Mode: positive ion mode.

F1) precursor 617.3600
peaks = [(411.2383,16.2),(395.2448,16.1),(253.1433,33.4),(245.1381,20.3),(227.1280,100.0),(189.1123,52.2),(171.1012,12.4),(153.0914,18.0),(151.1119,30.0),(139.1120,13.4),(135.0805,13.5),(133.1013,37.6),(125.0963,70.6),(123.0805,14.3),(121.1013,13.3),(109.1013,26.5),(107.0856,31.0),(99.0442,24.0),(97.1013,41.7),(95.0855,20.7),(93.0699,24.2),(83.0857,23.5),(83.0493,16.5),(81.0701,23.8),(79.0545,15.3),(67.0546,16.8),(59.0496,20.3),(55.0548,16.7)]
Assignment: Low-mass fragments fit 151.1119 C10H15O+, 139.1120 C9H15O+, 135.0805 C9H11O+, 133.1013 C10H13+, 125.0963 C8H13O+, 123.0805 C8H11O+, 121.1013 C9H13+, 109.1013 C8H13+, 107.0856 C8H11+, 99.0442 C5H7O2+, 97.1013 C7H13+, 95.0855 C7H11+, 93.0699 C7H9+, 83.0857 C6H11+, 83.0493 C5H7O+, 81.0701 C6H9+, 79.0545 C6H7+, 67.0546 C5H7+, 59.0496 C3H7O+, 55.0548 C4H7+. Tentative formulas, best first: C35H54O7P+ 0.32. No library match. It comes off at 3.7 min.

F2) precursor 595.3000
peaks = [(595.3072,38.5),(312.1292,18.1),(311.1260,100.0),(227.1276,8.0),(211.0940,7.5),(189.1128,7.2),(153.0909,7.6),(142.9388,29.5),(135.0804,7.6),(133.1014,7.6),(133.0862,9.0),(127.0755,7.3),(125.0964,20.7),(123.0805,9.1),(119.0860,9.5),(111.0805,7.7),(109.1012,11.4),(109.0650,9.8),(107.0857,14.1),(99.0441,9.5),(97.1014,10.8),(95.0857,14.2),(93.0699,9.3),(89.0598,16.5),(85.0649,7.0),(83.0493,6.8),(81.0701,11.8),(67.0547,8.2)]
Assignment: Low-mass fragments fit 133.1014 C10H13+, 133.0862 C6H13O3+, 127.0755 C7H11O2+, 125.0964 C8H13O+, 123.0805 C8H11O+, 119.0860 C9H11+, 111.0805 C7H11O+, 109.1012 C8H13+, 109.0650 C7H9O+, 107.0857 C8H11+, 99.0441 C5H7O2+, 97.1014 C7H13+, 95.0857 C7H11+, 93.0699 C7H9+, 89.0598 C4H9O2+, 85.0649 C5H9O+, 83.0493 C5H7O+, 81.0701 C6H9+, 67.0547 C5H7+. Formula: undetermined. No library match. It comes off at 3.7 min.

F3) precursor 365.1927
peaks = [(365.1931,31.4,"precursor"),(291.1949,7.0,"C18H27O3+ (H3NaO3 lost)"),(249.1468,5.6,"C13H22NaO3+"),(249.1099,15.6,"C12H18NaO4+"),(237.1100,16.0,"C11H18NaO4+"),(211.0941,4.5,"C9H16NaO4+"),(197.1901,11.3,"C13H25O+"),(195.1001,3.1),(194.1259,12.1),(193.1225,100.0,"C12H17O2+"),(165.0911,5.1,"C10H13O2+"),(149.0596,2.7),(139.1121,2.7),(135.0808,3.0),(133.1014,2.7),(125.0960,4.0,"C8H13O+"),(123.0805,2.8),(121.1015,2.8),(109.1013,7.8,"C8H13+"),(107.0857,5.7,"C8H11+"),(99.0806,7.7,"C6H11O+"),(99.0443,3.0),(95.0856,5.6,"C7H11+"),(93.0700,4.0),(81.0700,6.0,"C6H9+"),(71.0858,7.9,"C5H11+"),(69.0701,2.6),(67.0546,3.5)]
Assignment: Ion formula probably C18H30NaO6+. This ion alone may not settle the call. It comes off at 3.7 min.

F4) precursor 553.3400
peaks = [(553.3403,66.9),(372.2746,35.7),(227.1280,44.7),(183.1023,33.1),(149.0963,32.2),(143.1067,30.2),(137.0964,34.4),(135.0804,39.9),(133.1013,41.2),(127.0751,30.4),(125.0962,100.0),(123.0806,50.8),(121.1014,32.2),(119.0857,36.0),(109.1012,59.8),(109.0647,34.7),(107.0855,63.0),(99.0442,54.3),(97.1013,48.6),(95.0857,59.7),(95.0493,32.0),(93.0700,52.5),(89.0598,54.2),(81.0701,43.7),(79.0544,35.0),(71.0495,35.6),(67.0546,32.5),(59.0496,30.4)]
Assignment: Low-mass fragments fit 149.0963 C10H13O+, 143.1067 C8H15O2+, 137.0964 C9H13O+, 135.0804 C9H11O+, 133.1013 C10H13+, 125.0962 C8H13O+, 123.0806 C8H11O+, 121.1014 C9H13+, 119.0857 C9H11+, 109.1012 C8H13+, 109.0647 C7H9O+, 107.0855 C8H11+, 99.0442 C5H7O2+, 97.1013 C7H13+, 95.0857 C7H11+, 95.0493 C6H7O+, 93.0700 C7H9+, 89.0598 C4H9O2+, 81.0701 C6H9+, 79.0544 C6H7+, 71.0495 C4H7O+, 67.0546 C5H7+, 59.0496 C3H7O+. Tentative formulas, best first: C29H50N2O6P+ 0.12. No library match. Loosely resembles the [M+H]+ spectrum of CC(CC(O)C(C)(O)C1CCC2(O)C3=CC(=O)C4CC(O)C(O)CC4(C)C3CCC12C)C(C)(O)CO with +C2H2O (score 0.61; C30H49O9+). It comes off at 3.7 min.

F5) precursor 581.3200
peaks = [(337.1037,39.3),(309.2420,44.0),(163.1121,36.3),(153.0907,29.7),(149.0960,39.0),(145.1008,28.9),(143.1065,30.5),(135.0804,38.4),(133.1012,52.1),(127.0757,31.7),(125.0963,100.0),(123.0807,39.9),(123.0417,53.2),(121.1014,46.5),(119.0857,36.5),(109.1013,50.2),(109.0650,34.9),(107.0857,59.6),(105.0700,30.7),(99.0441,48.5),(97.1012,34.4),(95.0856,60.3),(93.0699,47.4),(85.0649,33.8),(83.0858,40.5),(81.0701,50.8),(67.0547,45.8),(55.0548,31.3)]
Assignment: Low-mass fragments fit 163.1121 C11H15O+, 149.0960 C10H13O+, 145.1008 C11H13+, 135.0804 C9H11O+, 133.1012 C10H13+, 127.0757 C7H11O2+, 125.0963 C8H13O+, 123.0807 C8H11O+, 121.1014 C9H13+, 119.0857 C9H11+, 109.1013 C8H13+, 109.0650 C7H9O+, 107.0857 C8H11+, 105.0700 C8H9+, 99.0441 C5H7O2+, 97.1012 C7H13+, 95.0856 C7H11+, 93.0699 C7H9+, 85.0649 C5H9O+, 83.0858 C6H11+, 81.0701 C6H9+, 67.0547 C5H7+, 55.0548 C4H7+. Tentative formulas, best first: C31H46N2NaO7+ 0.10. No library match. It comes off at 3.8 min.

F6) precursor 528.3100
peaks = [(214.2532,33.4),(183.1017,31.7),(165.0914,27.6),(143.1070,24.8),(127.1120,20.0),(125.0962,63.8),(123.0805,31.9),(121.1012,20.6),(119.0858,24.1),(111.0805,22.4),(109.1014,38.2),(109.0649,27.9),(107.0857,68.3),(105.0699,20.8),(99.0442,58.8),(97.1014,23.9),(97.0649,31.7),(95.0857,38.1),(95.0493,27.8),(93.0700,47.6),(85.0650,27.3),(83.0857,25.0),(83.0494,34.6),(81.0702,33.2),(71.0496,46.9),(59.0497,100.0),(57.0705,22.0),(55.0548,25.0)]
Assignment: Low-mass fragments fit 143.1070 C8H15O2+, 127.1120 C8H15O+, 125.0962 C8H13O+, 123.0805 C8H11O+, 121.1012 C9H13+, 119.0858 C9H11+, 111.0805 C7H11O+, 109.1014 C8H13+, 109.0649 C7H9O+, 107.0857 C8H11+, 105.0699 C8H9+, 99.0442 C5H7O2+, 97.1014 C7H13+, 97.0649 C6H9O+, 95.0857 C7H11+, 95.0493 C6H7O+, 93.0700 C7H9+, 85.0650 C5H9O+, 83.0857 C6H11+, 83.0494 C5H7O+, 81.0702 C6H9+, 71.0496 C4H7O+, 59.0497 C3H7O+, 57.0705 C4H9+, 55.0548 C4H7+. Tentative formulas, best first: C27H47NO7P+ 0.24; C34H42NO4+ 0.22. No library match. It comes off at 3.8 min.

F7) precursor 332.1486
peaks = [(150.0631,10.3),(149.0598,100.0,"C9H9O2+"),(105.0335,11.2,"C7H5O+")]
Assignment: Tentatively Diethylene glycol dibenzoate, O=C(OCCOCCOC(=O)c1ccccc1)c1ccccc1 (C18H18O5, [M+NH4]+). Likely class: Benzene and substituted derivatives. It comes off at 3.8 min.
Candidates for C18H18O5 [M+NH4]+, with the chance of each: Diethylene glycol dibenzoate, O=C(OCCOCCOC(=O)c1ccccc1)c1ccccc1 (0.70); something else (0.30)

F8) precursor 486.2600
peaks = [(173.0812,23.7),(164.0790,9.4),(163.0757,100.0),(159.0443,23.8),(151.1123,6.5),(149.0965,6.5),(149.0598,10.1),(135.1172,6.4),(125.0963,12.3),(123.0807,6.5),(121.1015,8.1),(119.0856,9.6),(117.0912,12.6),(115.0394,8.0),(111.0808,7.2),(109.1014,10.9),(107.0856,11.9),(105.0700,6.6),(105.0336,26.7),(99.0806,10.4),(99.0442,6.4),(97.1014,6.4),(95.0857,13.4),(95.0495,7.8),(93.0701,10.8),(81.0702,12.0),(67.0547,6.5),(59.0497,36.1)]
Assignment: Low-mass fragments fit 151.1123 C10H15O+, 149.0965 C10H13O+, 135.1172 C10H15+, 125.0963 C8H13O+, 123.0807 C8H11O+, 121.1015 C9H13+, 119.0856 C9H11+, 117.0912 C6H13O2+, 115.0394 C5H7O3+, 111.0808 C7H11O+, 109.1014 C8H13+, 107.0856 C8H11+, 105.0700 C8H9+, 99.0806 C6H11O+, 99.0442 C5H7O2+, 97.1014 C7H13+, 95.0857 C7H11+, 95.0495 C6H7O+, 93.0701 C7H9+, 81.0702 C6H9+, 67.0547 C5H7+, 59.0497 C3H7O+. Tentative formulas, best first: C26H36N3O6+ 0.35. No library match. It comes off at 3.8 min.

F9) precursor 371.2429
peaks = [(371.2428,39.2,"precursor"),(227.1281,25.4,"C12H19O4+"),(189.1124,52.0,"C9H17O4+"),(171.1017,10.2,"C9H15O3+"),(153.0914,7.5,"C9H13O2+"),(149.0599,5.8,"C9H9O2+"),(143.1071,6.2,"C8H15O2+"),(135.0807,8.4,"C9H11O+"),(127.1119,46.4,"C8H15O+"),(126.0997,6.7),(125.0963,75.0,"C8H13O+"),(111.0807,11.0,"C7H11O+"),(109.1014,20.7,"C8H13+"),(107.0857,20.1,"C8H11+"),(105.0337,5.0,"C7H5O+"),(98.1047,6.0),(97.1013,71.3,"C7H13+"),(95.0858,6.9,"C7H11+"),(93.0701,30.8,"C7H9+"),(91.0542,5.4,"C7H7+"),(83.0858,26.4,"C6H11+"),(81.0701,14.8,"C6H9+"),(79.0545,8.0,"C6H7+"),(69.0703,7.1,"C5H9+"),(69.0339,6.3,"C4H5O+"),(67.0547,20.6,"C5H7+"),(57.0704,100.0,"C4H9+"),(55.0548,19.8,"C4H7+")]
Assignment: Ion formula probably C20H35O6+. It comes off at 3.8 min.

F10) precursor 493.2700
peaks = [(476.1107,5.0),(475.1078,9.0),(371.0809,4.8),(336.0935,12.7),(335.0993,35.3),(334.0964,70.9,"C19H14N2O4+•"),(267.0532,5.0),(247.1450,4.0,"C14H19N2O2+"),(219.1503,5.7,"C13H19N2O+"),(215.0232,3.8),(197.0126,14.1),(184.0734,8.7),(150.0635,13.4),(149.0600,75.3,"C9H9O2+"),(125.0965,4.3,"C8H13O+"),(121.1012,3.7),(120.0810,13.3,"C8H10N+"),(109.1014,4.0),(107.0858,4.6,"C8H11+"),(106.0370,14.0),(105.0337,100.0,"C7H5O+"),(104.1072,5.7,"C5H14NO+"),(99.0442,3.7),(95.0854,4.6,"C7H11+"),(95.0493,7.9,"C6H7O+"),(93.0697,3.9),(81.0701,3.9),(72.0812,5.9,"C4H10N+")]
Assignment: Ion formula probably C29H37N2O5+. This scan alone may not settle the call. It comes off at 3.8 min.

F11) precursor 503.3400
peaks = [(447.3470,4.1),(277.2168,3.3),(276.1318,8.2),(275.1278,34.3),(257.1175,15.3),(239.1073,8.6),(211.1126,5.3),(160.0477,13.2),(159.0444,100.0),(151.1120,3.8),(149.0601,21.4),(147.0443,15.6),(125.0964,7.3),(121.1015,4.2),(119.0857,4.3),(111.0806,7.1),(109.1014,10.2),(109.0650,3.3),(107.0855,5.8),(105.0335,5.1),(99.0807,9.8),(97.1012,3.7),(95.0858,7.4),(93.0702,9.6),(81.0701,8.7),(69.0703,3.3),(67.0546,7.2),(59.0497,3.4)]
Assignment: Low-mass fragments fit 125.0964 C8H13O+, 111.0806 C7H11O+, 109.1014 C8H13+, 107.0855 C8H11+, 99.0807 C6H11O+, 95.0858 C7H11+, 93.0702 C7H9+, 81.0701 C6H9+, 67.0546 C5H7+. Formula: undetermined. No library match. It comes off at 3.8 min.

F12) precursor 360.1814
peaks = [(150.0633,13.4),(149.0600,100.0,"C9H9O2+"),(105.0336,17.0,"C7H5O+")]
Assignment: Ion formula probably C20H26NO5+. It comes off at 3.8 min.

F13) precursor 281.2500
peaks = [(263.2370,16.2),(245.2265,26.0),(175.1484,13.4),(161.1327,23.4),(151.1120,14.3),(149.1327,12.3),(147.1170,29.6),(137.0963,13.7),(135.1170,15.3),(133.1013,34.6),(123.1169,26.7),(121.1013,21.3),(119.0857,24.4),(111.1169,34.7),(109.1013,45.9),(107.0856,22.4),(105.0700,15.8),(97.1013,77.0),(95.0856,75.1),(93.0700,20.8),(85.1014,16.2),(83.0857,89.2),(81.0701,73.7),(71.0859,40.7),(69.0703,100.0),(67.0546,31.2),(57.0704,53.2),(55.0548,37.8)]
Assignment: Low-mass fragments fit 81.0701 C6H9+, 71.0859 C5H11+, 69.0703 C5H9+, 67.0546 C5H7+, 57.0704 C4H9+, 55.0548 C4H7+. Formula: undetermined. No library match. It comes off at 3.8 min.

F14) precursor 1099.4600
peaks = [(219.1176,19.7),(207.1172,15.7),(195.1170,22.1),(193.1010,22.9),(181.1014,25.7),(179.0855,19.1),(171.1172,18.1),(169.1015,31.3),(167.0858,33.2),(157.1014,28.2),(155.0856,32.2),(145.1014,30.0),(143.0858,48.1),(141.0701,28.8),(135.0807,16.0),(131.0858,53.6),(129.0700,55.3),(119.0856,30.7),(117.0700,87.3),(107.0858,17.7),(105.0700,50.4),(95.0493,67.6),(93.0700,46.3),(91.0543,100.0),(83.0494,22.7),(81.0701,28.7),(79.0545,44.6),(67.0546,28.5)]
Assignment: Low-mass fragments fit 171.1172 C13H15+, 169.1015 C13H13+, 157.1014 C12H13+, 155.0856 C12H11+, 145.1014 C11H13+, 143.0858 C11H11+, 141.0701 C11H9+, 135.0807 C9H11O+, 131.0858 C10H11+, 129.0700 C10H9+, 119.0856 C9H11+, 117.0700 C9H9+, 107.0858 C8H11+, 105.0700 C8H9+, 95.0493 C6H7O+, 93.0700 C7H9+, 91.0543 C7H7+, 83.0494 C5H7O+, 81.0701 C6H9+, 79.0545 C6H7+, 67.0546 C5H7+. Formula: undetermined. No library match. It comes off at 3.8 min.

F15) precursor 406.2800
peaks = [(372.2469,23.8),(371.2436,100.0,"C20H35O6+ (H2O + NH3 lost)"),(246.1417,4.8),(245.1385,33.0,"C12H21O5+"),(228.1316,10.1),(227.1282,79.9),(202.1521,7.6),(201.1487,64.4,"C11H21O3+"),(190.1159,5.5),(189.1124,54.3,"C9H17O4+"),(171.1018,12.9,"C9H15O3+"),(153.0913,6.8,"C9H13O2+"),(149.0600,13.3,"C9H9O2+"),(145.1225,4.2,"C8H17O2+"),(143.1068,4.4,"C8H15O2+"),(135.0806,7.1,"C9H11O+"),(127.1119,35.4,"C8H15O+"),(126.0996,5.2),(125.0963,66.7,"C8H13O+"),(109.1013,13.5,"C8H13+"),(107.0857,13.0,"C8H11+"),(97.1013,42.6,"C7H13+"),(83.0857,12.8,"C6H11+"),(81.0701,5.8,"C6H9+"),(67.0546,11.3,"C5H7+"),(57.0704,50.4,"C4H9+"),(57.0340,4.1,"C3H5O+"),(55.0548,8.3,"C4H7+")]
Assignment: Ion formula probably C20H40NO7+. It comes off at 3.8 min.

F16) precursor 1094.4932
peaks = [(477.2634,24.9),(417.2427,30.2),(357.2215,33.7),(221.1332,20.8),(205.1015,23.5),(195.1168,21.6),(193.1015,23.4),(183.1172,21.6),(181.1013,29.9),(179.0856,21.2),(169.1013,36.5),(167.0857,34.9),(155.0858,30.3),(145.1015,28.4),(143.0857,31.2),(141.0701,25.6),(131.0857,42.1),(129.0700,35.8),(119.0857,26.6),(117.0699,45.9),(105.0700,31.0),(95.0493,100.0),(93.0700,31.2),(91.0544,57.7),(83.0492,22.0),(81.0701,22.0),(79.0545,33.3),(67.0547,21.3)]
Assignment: Low-mass fragments fit 169.1013 C13H13+, 155.0858 C12H11+, 145.1015 C11H13+, 143.0857 C11H11+, 141.0701 C11H9+, 131.0857 C10H11+, 129.0700 C10H9+, 119.0857 C9H11+, 117.0699 C9H9+, 105.0700 C8H9+, 95.0493 C6H7O+, 93.0700 C7H9+, 91.0544 C7H7+, 83.0492 C5H7O+, 81.0701 C6H9+, 79.0545 C6H7+, 67.0547 C5H7+. Formula: undetermined. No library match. It comes off at 3.8 min.

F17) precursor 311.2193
peaks = [(311.2212,9.4,"precursor"),(294.2141,19.5),(293.2112,100.0),(275.2005,15.5),(167.1070,11.7,"C10H15O2+"),(153.0912,8.6,"C9H13O2+"),(151.1119,9.3,"C10H15O+"),(149.0963,7.2,"C10H13O+"),(149.0599,19.7),(133.1012,9.7,"C10H13+"),(129.0912,16.2,"C7H13O2+"),(125.0962,19.7,"C8H13O+"),(123.0806,7.3,"C8H11O+"),(121.1013,10.5,"C9H13+"),(109.1014,14.7,"C8H13+"),(107.0855,13.3,"C8H11+"),(99.0806,14.7,"C6H11O+"),(97.1013,11.9,"C7H13+"),(95.0856,17.9,"C7H11+"),(93.0700,13.1,"C7H9+"),(83.0857,9.1,"C6H11+"),(83.0493,9.1,"C5H7O+"),(81.0701,18.6,"C6H9+"),(79.0546,7.7,"C6H7+"),(71.0859,14.3,"C5H11+"),(69.0703,10.5,"C5H9+"),(67.0547,12.6,"C5H7+"),(55.0548,8.4,"C4H7+")]
Assignment: Ion formula probably C16H32NaO4+. The call may need more than this one scan. It comes off at 3.8 min.

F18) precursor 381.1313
peaks = [(381.1315,100.0,"precursor"),(199.1331,32.8),(163.0757,8.6,"C10H11O2+"),(151.1119,2.4,"C10H15O+"),(149.0600,49.0,"C9H9O2+"),(147.1172,2.7,"C11H15+"),(135.1167,2.8,"C10H15+"),(133.1012,3.0,"C10H13+"),(127.1117,3.3,"C8H15O+"),(127.0754,3.7,"C7H11O2+"),(125.0963,6.8,"C8H13O+"),(123.0807,2.6,"C8H11O+"),(123.0419,4.1,"C5H8NaO2+"),(121.1014,3.8,"C9H13+"),(119.0858,2.9,"C9H11+"),(111.0807,3.3,"C7H11O+"),(109.1013,5.7,"C8H13+"),(107.0857,4.1,"C8H11+"),(105.0337,5.9,"C7H5O+"),(99.0804,3.4,"C6H11O+"),(99.0442,3.5,"C5H7O2+"),(95.0855,4.6,"C7H11+"),(93.0702,3.3,"C7H9+"),(85.0650,3.5,"C5H9O+"),(81.0701,4.7,"C6H9+"),(71.0496,2.5,"C4H7O+"),(69.0703,3.2,"C5H9+"),(67.0546,2.6,"C5H7+")]
Assignment: Ion C20H22NaO6+, likely [M+Na]+ of C20H22O6; structure open. It comes off at 3.8 min.

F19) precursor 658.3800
peaks = [(453.2471,14.1,"C24H37O8+"),(397.2230,21.9,"C21H33O7+"),(337.1045,35.0),(228.1310,11.4),(227.1279,100.0,"C12H19O4+"),(189.1123,27.3,"C9H17O4+"),(163.1122,18.2,"C11H15O+"),(145.1016,10.9,"C11H13+"),(135.1168,19.5,"C10H15+"),(135.0806,12.5,"C9H11O+"),(133.0861,10.8,"C6H13O3+"),(125.0963,42.0,"C8H13O+"),(123.0804,14.2,"C8H11O+"),(121.1015,15.3,"C9H13+"),(109.1013,14.8,"C8H13+"),(107.0854,21.5,"C8H11+"),(99.0441,12.5,"C5H7O2+"),(97.1014,21.2,"C7H13+"),(95.0858,21.2,"C7H11+"),(93.0701,17.2,"C7H9+"),(89.0598,22.0,"C4H9O2+"),(83.0858,13.5,"C6H11+"),(83.0492,13.7,"C5H7O+"),(81.0702,17.7,"C6H9+"),(71.0495,11.5,"C4H7O+"),(67.0547,14.9,"C5H7+"),(59.0497,17.0,"C3H7O+"),(55.0548,10.9,"C4H7+")]
Assignment: Ion C33H56NO12+, likely [M+NH4]+ of C33H52O12; structure open. This scan alone may not settle the call. It comes off at 3.8 min.

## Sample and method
Organism or sample type: Homo sapiens
Acquired on: Q Exactive
Extract: ethanol-water (9:1)
Material: colostrum
Method: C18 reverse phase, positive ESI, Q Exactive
Time: day 8
